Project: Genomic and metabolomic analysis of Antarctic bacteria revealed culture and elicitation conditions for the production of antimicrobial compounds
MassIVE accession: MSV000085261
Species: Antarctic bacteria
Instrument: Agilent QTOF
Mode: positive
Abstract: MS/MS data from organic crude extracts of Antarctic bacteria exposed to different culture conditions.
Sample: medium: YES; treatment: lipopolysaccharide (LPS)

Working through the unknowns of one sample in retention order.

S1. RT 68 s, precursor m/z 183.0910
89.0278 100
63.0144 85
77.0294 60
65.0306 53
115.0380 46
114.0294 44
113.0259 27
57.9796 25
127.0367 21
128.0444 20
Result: Ion formula probably C12H11N2+. This scan alone may not settle the call. Some main peaks are unassigned, so the spectrum may be mixed.

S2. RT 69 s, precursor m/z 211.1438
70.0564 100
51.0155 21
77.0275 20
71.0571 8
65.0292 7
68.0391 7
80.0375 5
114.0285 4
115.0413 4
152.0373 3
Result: Ion formula probably C11H19N2O2+. This scan alone may not settle the call. Some main peaks are unassigned, so the spectrum may be mixed.

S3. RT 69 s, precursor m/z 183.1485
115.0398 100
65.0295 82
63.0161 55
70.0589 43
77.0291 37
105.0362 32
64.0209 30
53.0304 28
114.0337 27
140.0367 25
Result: Ion formula probably C10H19N2O+. This scan alone may not settle the call. Some main peaks are unassigned, so the spectrum may be mixed.

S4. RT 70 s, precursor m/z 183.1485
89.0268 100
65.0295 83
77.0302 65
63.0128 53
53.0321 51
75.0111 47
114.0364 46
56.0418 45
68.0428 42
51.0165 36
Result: Ion formula probably C10H19N2O+. This scan alone may not settle the call. Some main peaks are unassigned, so the spectrum may be mixed.

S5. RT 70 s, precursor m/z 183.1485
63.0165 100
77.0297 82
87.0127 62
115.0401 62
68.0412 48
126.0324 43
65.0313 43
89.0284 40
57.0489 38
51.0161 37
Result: Ion formula probably C10H19N2O+. This scan alone may not settle the call. Some main peaks are unassigned, so the spectrum may be mixed.

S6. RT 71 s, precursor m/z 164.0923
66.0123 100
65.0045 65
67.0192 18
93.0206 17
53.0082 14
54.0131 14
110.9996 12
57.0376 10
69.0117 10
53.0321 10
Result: Composition C7H10N5+; not identified further. This scan alone may not settle the call. Some main peaks are unassigned, so the spectrum may be mixed.

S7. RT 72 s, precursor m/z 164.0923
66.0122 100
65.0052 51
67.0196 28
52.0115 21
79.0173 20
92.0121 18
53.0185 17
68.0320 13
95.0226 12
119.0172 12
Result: Composition C7H10N5+; not identified further. This scan alone may not settle the call. Some main peaks are unassigned, so the spectrum may be mixed.

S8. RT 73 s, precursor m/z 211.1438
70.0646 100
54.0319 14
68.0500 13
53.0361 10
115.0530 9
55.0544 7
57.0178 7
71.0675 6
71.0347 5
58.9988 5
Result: Tentatively Cyclo(proline-leucine), CC(C)CC1NC(=O)C2CCCN2C1=O or a related isomer (C11H18N2O2, [M+H]+). Likely class: Carboxylic acids and derivatives.
Peak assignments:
  55.0544: C4H7+
  68.0500: C4H6N+
  70.0646: C4H8N+
  115.0530: C9H7+
Possible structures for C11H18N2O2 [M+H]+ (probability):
  Cyclo(proline-leucine), CC(C)CC1NC(=O)C2CCCN2C1=O: 0.55
  not listed: 0.45

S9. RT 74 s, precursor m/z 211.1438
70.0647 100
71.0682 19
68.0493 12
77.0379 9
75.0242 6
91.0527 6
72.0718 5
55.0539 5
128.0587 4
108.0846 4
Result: Tentatively Cyclo(proline-leucine), CC(C)CC1NC(=O)C2CCCN2C1=O or a related isomer (C11H18N2O2, [M+H]+). Likely class: Carboxylic acids and derivatives.
Peak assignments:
  55.0539: C4H7+
  68.0493: C4H6N+
  70.0647: C4H8N+
  77.0379: C6H5+
  91.0527: C7H7+
Possible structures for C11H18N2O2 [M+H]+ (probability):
  Cyclo(proline-leucine), CC(C)CC1NC(=O)C2CCCN2C1=O: 0.50
  not listed: 0.50

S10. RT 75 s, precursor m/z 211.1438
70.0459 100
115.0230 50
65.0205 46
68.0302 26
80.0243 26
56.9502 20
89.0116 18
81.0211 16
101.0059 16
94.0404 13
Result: Ion formula probably C11H19N2O2+. This scan alone may not settle the call. Some main peaks are unassigned, so the spectrum may be mixed.

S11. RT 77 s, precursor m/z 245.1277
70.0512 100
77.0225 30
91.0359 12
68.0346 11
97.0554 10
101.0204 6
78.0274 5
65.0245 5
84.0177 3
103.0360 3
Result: Ion C14H17N2O2+, likely [M+H]+ of C14H16N2O2; structure open. This scan alone may not settle the call.

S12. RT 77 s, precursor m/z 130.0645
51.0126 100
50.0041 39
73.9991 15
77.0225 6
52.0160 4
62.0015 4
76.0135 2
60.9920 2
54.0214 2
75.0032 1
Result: Ion formula probably C9H8N+. Some main peaks are unassigned, so the spectrum may be mixed.

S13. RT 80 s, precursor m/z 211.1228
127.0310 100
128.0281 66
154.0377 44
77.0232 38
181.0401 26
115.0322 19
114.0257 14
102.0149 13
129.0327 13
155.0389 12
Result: Composition C14H15N2+; not identified further. This scan alone may not settle the call. Some main peaks are unassigned, so the spectrum may be mixed.

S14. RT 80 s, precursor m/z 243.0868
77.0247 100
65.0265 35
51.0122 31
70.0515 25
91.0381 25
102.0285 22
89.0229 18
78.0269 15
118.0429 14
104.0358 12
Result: [M+H]+ of C12H10N4O2, probably lumichrome, Cc1cc2nc3[nH]c(=O)[nH]c(=O)c3nc2cc1C. This scan alone may not settle the call.
Possible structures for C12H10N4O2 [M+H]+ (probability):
  lumichrome, Cc1cc2nc3[nH]c(=O)[nH]c(=O)c3nc2cc1C: 0.72
  6,9-dimethyl-1H-benzo[g]pteridine-2,4-dione, Cc1ccc(C)c2nc3c(=O)[nH]c(=O)[nH]c3nc12: 0.05
  Nc1nc2c(c(=O)[nH]1)N=C(c1ccccc1)CO2: 0.03
  not listed: 0.20

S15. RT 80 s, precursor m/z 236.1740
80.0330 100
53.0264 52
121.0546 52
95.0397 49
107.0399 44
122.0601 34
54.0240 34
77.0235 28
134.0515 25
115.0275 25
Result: Ion formula probably C13H22N3O+. This scan alone may not settle the call. Some main peaks are unassigned, so the spectrum may be mixed.
